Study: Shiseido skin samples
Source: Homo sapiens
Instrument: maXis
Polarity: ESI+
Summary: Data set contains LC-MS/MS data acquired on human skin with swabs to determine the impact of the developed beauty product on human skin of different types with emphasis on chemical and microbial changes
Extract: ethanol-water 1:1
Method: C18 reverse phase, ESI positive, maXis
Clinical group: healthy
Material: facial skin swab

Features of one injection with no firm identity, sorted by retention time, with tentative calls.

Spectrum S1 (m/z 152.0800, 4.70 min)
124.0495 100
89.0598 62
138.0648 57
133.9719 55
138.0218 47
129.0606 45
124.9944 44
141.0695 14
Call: Mass differences fit C2H4 to 124.0495. By mass alone: 89.0598 C4H9O2+. Formula: undetermined. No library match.

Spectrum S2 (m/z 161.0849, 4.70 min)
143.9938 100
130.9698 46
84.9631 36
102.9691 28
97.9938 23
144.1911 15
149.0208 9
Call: Reads as calcium adduct ion (CaC6H17O2+). Confidence 0.65.

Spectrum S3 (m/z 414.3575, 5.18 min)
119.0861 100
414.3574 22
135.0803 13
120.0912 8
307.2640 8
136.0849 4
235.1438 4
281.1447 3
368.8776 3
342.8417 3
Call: Best ion formula, uncertain: C24H48NO4+. This ion alone may not settle the call. Confidence 0.62.
Peak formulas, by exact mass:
119.0861 = C9H11+
135.0803 = C9H11O+
414.3574 = C24H48NO4+ precursor

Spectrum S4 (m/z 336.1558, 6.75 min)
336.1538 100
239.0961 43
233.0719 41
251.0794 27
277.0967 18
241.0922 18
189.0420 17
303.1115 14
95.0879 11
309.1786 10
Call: Ranked ion formulas (unconfirmed): C16H22N3O5+, score 0.13. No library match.

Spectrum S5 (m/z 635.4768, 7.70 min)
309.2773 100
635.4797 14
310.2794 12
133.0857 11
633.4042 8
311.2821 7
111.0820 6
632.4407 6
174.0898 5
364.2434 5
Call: Best ion formula, uncertain: C34H67O10+. This ion alone may not settle the call. Confidence 0.67.
Peak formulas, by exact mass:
111.0820 = C7H11O+
309.2773 = C20H37O2+
635.4797 = C34H67O10+ precursor

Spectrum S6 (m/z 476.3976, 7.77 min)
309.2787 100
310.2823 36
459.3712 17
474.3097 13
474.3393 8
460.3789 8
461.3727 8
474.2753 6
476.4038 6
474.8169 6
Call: Ion formula C26H54NO6+; adduct and structure open. Much of the strong signal is not assigned to this ion.

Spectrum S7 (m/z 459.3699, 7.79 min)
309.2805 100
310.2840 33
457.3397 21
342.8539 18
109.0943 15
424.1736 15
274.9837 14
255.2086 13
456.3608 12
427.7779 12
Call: Best ion formula, uncertain: C26H51O6+.

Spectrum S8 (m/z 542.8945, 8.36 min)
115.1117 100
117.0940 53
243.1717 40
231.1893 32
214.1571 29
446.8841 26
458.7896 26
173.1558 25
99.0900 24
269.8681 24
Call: By mass alone: 173.1558 C10H21O2+, 99.0900 C5H11N2+. Formula: undetermined. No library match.
